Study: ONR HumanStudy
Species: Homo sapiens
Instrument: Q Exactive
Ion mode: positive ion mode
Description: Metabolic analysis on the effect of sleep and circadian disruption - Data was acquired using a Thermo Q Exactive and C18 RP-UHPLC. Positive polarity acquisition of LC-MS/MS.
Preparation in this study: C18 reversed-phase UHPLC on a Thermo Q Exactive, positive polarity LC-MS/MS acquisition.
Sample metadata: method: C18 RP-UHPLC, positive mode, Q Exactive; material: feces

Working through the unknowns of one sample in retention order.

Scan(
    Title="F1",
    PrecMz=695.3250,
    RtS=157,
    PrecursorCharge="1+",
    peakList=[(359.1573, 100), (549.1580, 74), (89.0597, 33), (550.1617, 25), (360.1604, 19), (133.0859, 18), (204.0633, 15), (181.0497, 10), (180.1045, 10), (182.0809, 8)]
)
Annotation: By mass alone: 89.0597 C4H9O2+. Often a marker: 89.0597 (polyethylene glycol unit); isomers are possible. No confident formula. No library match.

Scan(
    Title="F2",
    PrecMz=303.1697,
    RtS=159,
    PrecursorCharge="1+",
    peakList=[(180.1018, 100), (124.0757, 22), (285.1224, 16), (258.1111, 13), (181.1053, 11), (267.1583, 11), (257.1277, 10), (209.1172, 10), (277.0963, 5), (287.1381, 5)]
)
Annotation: Mass differences fit C2H7N to 258.1111. Formula candidates: C17H23N2O3+ (72% of fragment height). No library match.

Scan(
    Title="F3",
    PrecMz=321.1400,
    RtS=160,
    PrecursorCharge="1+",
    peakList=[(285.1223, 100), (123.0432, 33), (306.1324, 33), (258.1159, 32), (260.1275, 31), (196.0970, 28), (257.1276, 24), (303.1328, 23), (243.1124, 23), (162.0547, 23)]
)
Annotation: No confident formula. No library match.

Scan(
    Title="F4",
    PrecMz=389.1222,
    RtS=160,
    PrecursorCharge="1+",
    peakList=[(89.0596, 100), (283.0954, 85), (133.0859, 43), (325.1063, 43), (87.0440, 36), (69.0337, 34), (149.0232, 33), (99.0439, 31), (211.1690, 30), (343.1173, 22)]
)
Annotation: Mass differences fit CH2O2 to 343.1173, CH2O2 + H2O to 325.1063. By mass alone: 89.0596 C4H9O2+, 87.0440 C4H7O2+. Often a marker: 89.0596 (polyethylene glycol unit); isomers are possible. No confident formula. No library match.

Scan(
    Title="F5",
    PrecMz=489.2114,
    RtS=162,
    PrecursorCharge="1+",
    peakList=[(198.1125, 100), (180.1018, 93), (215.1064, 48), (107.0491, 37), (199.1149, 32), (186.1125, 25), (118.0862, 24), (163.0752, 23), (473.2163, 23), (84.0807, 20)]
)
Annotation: By mass alone: 118.0862 C5H12NO2+, 84.0807 C5H10N+. Often a marker: 84.0807 (lysine or pipecolate immonium); isomers are possible. No confident formula. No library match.

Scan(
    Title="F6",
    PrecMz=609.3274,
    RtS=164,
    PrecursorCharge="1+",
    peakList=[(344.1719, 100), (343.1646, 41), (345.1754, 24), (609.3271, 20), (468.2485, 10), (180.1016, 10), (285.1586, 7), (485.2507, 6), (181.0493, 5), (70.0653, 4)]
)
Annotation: Best ion formula, uncertain: C33H45N4O7+. Likely class: Tetrapyrroles and derivatives. (p = 0.79).
Annotated peaks: 609.3271 C33H45N4O7+ precursor | 485.2507 C28H37O7+ | 468.2485 C26H34N3O5+ | 344.1719 C16H26NO7+ | 343.1646 C19H23N2O4+ | 285.1586 C17H21N2O2+ | 181.0493 C9H9O4+ | 180.1016 C10H14NO2+ | 70.0653 C4H8N+

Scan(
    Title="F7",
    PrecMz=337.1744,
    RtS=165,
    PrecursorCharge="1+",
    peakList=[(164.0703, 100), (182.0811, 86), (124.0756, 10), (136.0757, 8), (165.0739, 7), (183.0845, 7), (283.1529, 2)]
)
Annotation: Best ion formula, uncertain: C17H25N2O5+. Another ion of the same compound would help confirm this. (p = 0.56).
Annotated peaks: 182.0811 C9H12NO3+ | 164.0703 C9H10NO2+ | 136.0757 C8H10NO+ | 124.0756 C7H10NO+

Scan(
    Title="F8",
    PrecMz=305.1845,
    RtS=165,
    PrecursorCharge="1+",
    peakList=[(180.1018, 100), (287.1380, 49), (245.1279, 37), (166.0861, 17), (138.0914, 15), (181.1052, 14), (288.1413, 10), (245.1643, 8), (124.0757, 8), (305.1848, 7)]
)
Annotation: Best ion formula, uncertain: C17H25N2O3+. This scan alone may not settle the call. (p = 0.84).
Annotated peaks: 305.1848 C17H25N2O3+ precursor | 245.1643 C15H21N2O+ loss of C2H4O2 | 245.1279 C14H17N2O2+ loss of C3H8O | 180.1018 C10H14NO2+ | 166.0861 C9H12NO2+ | 138.0914 C8H12NO+ | 124.0757 C7H10NO+

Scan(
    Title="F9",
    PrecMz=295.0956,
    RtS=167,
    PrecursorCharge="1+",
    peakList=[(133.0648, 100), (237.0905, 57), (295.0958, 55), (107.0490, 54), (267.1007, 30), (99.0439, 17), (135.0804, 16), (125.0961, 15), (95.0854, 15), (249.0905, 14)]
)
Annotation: Best ion formula, uncertain: C18H15O4+. (p = 0.64).
Annotated peaks: 295.0958 C18H15O4+ precursor | 267.1007 C17H15O3+ loss of CO | 249.0905 C17H13O2+ loss of CH2O2 | 237.0905 C16H13O2+ loss of C2H2O2 | 133.0648 C9H9O+ | 107.0490 C7H7O+ | 99.0439 C5H7O2+

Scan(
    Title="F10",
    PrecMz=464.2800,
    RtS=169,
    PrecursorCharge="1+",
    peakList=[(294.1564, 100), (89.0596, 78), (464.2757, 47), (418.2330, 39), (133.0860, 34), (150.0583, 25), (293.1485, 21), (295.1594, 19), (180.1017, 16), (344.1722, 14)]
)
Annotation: By mass alone: 89.0596 C4H9O2+. Often a marker: 89.0596 (polyethylene glycol unit); isomers are possible. No confident formula. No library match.

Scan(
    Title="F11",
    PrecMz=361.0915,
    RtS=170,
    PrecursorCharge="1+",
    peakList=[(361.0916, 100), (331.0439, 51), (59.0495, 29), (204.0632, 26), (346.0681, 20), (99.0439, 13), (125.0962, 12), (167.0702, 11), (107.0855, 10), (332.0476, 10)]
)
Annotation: By mass alone: 107.0855 C8H11+, 59.0495 C3H7O+. No confident formula. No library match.

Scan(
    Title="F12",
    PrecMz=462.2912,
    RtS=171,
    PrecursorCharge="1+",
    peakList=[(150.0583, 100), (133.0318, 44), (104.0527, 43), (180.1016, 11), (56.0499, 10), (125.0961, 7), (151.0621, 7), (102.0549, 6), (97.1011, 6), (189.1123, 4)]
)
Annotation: Best ion formula, uncertain: C23H44NO6S+. (p = 0.72).
Annotated peaks: 189.1123 C9H17O4+ | 180.1016 C10H14NO2+ | 150.0583 C5H12NO2S+ | 133.0318 C5H9O2S+ | 104.0527 C4H10NS+ | 102.0549 C4H8NO2+ | 97.1011 C7H13+ | 56.0499 C3H6N+

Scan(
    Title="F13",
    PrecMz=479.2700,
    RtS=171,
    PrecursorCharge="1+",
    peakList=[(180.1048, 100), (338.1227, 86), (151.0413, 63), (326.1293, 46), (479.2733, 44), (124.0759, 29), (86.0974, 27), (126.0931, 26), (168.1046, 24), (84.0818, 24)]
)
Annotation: By mass alone: 86.0974 C5H12N+, 84.0818 C5H10N+. Often a marker: 86.0974 (leucine or isoleucine immonium), 84.0818 (lysine or pipecolate immonium); isomers are possible. No confident formula. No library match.

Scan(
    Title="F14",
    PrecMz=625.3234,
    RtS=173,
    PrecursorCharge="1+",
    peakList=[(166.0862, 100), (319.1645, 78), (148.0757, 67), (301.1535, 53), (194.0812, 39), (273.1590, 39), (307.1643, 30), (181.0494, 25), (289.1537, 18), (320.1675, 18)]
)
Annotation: Best ion formula, uncertain: C33H45N4O8+. (p = 0.70).
Annotated peaks: 319.1645 C17H23N2O4+ | 307.1643 C16H23N2O4+ | 301.1535 C17H21N2O3+ | 289.1537 C16H21N2O3+ | 273.1590 C16H21N2O2+ | 194.0812 C10H12NO3+ | 181.0494 C9H9O4+ | 166.0862 C9H12NO2+ | 148.0757 C9H10NO+

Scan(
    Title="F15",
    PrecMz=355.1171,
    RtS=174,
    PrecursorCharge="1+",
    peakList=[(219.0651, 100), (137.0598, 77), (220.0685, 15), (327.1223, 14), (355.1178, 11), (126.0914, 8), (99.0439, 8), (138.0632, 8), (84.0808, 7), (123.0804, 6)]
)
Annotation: Best ion formula, uncertain: C20H19O6+. (p = 0.83).
Annotated peaks: 355.1178 C20H19O6+ precursor | 327.1223 C19H19O5+ loss of CO | 219.0651 C12H11O4+ | 137.0598 C8H9O2+ | 99.0439 C5H7O2+
Candidates for C20H18O6 [M+H]+, with the chance of each: CC1(C)C=Cc2c(cc3c(c2O)C(=O)CC(c2c(O)cccc2O)O3)O1, p=0.04 | CC1(C)C=Cc2c(cc(O)c3c2OC(c2ccc(O)cc2)C(O)C3=O)O1, p=0.04 | C=C(C)C1Cc2c(cc3c(c2O)C(=O)C(O)C(c2ccc(O)cc2)O3)O1, p=0.03 | something else, p=0.89
